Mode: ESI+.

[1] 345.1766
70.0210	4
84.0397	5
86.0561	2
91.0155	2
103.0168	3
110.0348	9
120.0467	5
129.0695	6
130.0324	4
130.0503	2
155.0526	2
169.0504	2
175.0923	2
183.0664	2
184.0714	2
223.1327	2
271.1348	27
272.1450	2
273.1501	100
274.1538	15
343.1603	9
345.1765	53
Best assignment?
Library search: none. No formula scored well. Small ions: 129.0695 C10H9+, 110.0348 C4H4N3O+. RT 3.3 min.

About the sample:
Species: Paenibacillus
Mass spectrometer: impact HD
Run details: material: bacterial culture extract; time: 96 h; treatment: no additive; medium: Nutrient Broth
Title: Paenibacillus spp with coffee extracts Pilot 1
